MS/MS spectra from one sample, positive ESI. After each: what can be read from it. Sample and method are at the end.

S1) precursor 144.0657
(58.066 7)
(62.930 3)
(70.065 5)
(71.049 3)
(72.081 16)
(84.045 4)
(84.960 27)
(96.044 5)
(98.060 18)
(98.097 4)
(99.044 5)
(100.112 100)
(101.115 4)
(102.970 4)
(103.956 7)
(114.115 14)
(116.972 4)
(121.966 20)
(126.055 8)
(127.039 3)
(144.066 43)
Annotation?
Composition C6H10NO3+; not identified further. This ion alone may not settle the call. Some main peaks are unassigned, so the spectrum may be mixed. Elutes at 4.5 min.

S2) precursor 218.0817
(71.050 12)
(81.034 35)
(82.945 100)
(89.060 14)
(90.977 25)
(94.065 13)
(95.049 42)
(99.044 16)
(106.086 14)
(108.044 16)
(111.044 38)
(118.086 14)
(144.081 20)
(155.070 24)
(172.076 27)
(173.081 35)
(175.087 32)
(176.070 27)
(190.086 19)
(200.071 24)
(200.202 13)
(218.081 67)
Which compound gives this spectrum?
Best ion formula, uncertain: C12H12NO3+. This scan alone may not settle the call. Elutes at 4.5 min.

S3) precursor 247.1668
(57.070 4)
(74.913 3)
(87.935 3)
(95.049 4)
(95.086 4) [C7H11+]
(124.087 100) [C6H10N3+]
(125.090 11)
(195.144 4)
Best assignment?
Composition C12H19N6+; not identified further. This scan alone may not settle the call. Elutes at 4.5 min.

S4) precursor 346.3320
(57.070 4) [C4H9+]
(74.097 6) [C4H12N+]
(80.948 19)
(81.070 5) [C6H9+]
(88.076 10) [C4H10NO+]
(90.977 11)
(91.890 5)
(102.092 4) [C5H12NO+]
(150.845 3)
(167.853 3)
(220.086 4)
(261.160 4)
(284.295 41) [C18H38NO+]
(285.299 11)
(346.332 100) [precursor]
Best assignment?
Tentatively 2-[2-(2-hydroxyethoxy)ethyl-tetradecylamino]ethanol, CCCCCCCCCCCCCCN(CCO)CCOCCO or a related isomer (C20H43NO3, [M+H]+). Elutes at 4.6 min.
Structure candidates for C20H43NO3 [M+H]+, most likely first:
- 2-[2-(2-hydroxyethoxy)ethyl-tetradecylamino]ethanol, CCCCCCCCCCCCCCN(CCO)CCOCCO: 0.59
- other: 0.41

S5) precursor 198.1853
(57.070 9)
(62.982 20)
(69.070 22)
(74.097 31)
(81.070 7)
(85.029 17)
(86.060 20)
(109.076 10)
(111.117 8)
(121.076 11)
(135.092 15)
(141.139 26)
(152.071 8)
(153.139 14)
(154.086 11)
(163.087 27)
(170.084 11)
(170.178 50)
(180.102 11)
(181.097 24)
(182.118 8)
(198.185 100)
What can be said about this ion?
Ion C12H24NO+, likely [M+H]+ of C12H23NO; structure open. Some main peaks are unassigned, so the spectrum may be mixed. Elutes at 4.6 min.

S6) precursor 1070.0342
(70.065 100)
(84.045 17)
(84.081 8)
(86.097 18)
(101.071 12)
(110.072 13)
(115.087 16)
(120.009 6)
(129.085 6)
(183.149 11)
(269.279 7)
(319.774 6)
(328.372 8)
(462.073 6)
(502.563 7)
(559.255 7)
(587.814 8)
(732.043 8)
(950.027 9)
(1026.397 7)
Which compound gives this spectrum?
Low-mass fragments fit 115.087 C5H11N2O+, 110.072 C5H8N3+, 101.071 C4H9N2O+, 86.097 C5H12N+, 84.081 C5H10N+, 84.045 C4H6NO+, 70.065 C4H8N+. Elutes at 4.6 min.

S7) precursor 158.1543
(55.935 12)
(67.055 7) [C5H7+]
(70.066 31) [C4H8N+]
(72.081 100) [C4H10N+]
(84.081 17) [C5H10N+]
(90.977 47)
(95.086 8) [C7H11+]
(97.065 13)
(98.097 45) [C6H12N+]
(102.091 26) [C5H12NO+]
(106.992 8)
(112.076 21)
(113.107 28)
(113.964 14)
(114.055 8)
(114.091 38) [C6H12NO+]
(115.123 9)
(128.951 13)
(131.974 10)
(140.071 9)
(141.139 21)
(158.154 51) [precursor]
What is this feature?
Ion C9H20NO+, likely [M+H]+ of C9H19NO; structure open. Elutes at 4.7 min.

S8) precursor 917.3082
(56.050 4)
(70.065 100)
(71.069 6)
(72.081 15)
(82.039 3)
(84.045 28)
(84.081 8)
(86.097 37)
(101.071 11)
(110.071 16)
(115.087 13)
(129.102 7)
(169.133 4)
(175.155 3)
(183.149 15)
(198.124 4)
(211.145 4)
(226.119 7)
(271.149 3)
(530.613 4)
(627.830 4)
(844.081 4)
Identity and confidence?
Low-mass fragments fit 129.102 C6H13N2O+, 115.087 C5H11N2O+, 110.071 C5H8N3+, 101.071 C4H9N2O+, 86.097 C5H12N+, 84.081 C5H10N+, 84.045 C4H6NO+, 72.081 C4H10N+, 70.065 C4H8N+. Elutes at 4.7 min.

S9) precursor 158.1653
(55.935 16)
(57.070 8) [C4H9+]
(67.055 7) [C5H7+]
(68.050 7) [C4H6N+]
(70.065 26) [C4H8N+]
(72.081 100) [C4H10N+]
(84.081 9) [C5H10N+]
(90.977 47)
(95.049 11)
(95.086 9)
(97.065 13)
(98.096 59) [C6H12N+]
(102.091 22)
(112.076 15)
(113.107 16) [C6H13N2+]
(113.964 23)
(114.091 20)
(115.123 10) [C6H15N2+]
(128.951 13)
(135.945 7)
(140.070 7)
(141.139 10) [C8H17N2+]
What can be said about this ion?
Ion C8H20N3+, likely [M+H]+ of C8H19N3; structure open. Elutes at 4.7 min.

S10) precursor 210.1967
(70.066 9) [C4H8N+]
(72.081 14) [C4H10N+]
(80.948 10)
(96.081 6) [C6H10N+]
(97.076 6) [C5H9N2+]
(98.096 6) [C6H12N+]
(100.112 14) [C6H14N+]
(105.034 12)
(111.044 7)
(111.092 9) [C6H11N2+]
(123.081 8)
(125.107 6) [C7H13N2+]
(126.128 5) [C8H16N+]
(139.123 100) [C8H15N2+]
(140.126 10)
(141.139 12) [C8H17N2+]
(153.091 7)
(164.071 5)
(167.154 44) [C10H19N2+]
(168.158 5)
(192.102 7)
(193.098 8)
What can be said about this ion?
Best ion formula, uncertain: C12H24N3+. Elutes at 4.7 min.

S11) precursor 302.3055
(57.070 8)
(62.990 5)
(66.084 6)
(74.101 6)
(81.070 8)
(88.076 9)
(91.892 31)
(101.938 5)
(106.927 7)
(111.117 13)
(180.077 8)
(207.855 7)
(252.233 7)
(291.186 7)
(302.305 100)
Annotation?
Best ion formula, uncertain: C18H40NO2+. Elutes at 4.7 min.

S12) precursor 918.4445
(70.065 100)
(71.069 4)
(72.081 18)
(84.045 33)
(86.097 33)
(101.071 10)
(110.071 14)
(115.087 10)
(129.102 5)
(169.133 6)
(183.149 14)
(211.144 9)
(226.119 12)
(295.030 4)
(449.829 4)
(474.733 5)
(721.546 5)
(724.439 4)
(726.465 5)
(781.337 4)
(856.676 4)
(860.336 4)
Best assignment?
Low-mass fragments fit 169.133 C9H17N2O+, 129.102 C6H13N2O+, 115.087 C5H11N2O+, 110.071 C5H8N3+, 101.071 C4H9N2O+, 86.097 C5H12N+, 84.045 C4H6NO+, 72.081 C4H10N+, 70.065 C4H8N+. Elutes at 4.7 min.

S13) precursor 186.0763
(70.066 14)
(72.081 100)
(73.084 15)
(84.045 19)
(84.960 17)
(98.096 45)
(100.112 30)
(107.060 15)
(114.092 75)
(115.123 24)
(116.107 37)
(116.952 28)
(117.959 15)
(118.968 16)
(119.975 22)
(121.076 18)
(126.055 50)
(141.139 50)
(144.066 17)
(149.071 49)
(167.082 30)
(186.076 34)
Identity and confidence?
Best ion formula, uncertain: C8H12NO4+. Elutes at 4.7 min.

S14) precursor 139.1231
(70.065 6) [C4H8N+]
(72.937 2)
(74.097 17) [C4H12N+]
(81.034 3)
(83.049 2)
(84.081 2) [C5H10N+]
(94.065 10) [C6H8N+]
(95.049 2)
(96.081 4) [C6H10N+]
(97.065 3)
(97.076 9) [C5H9N2+]
(98.097 10) [C6H12N+]
(108.044 2)
(111.092 9) [C6H11N2+]
(111.969 5)
(113.964 3)
(116.972 7)
(121.040 2)
(121.076 7)
(122.060 9)
(124.112 2)
(139.123 100) [precursor]
What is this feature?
Best ion formula, uncertain: C8H15N2+. Elutes at 4.7 min.

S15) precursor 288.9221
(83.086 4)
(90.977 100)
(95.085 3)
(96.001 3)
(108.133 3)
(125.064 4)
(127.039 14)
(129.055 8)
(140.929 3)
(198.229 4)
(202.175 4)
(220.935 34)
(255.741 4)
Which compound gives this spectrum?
Likely inorganic or metal-containing ion. Elutes at 4.8 min.

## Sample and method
Sample origin: Homo sapiens
Instrument: Q Exactive
Material: human milk
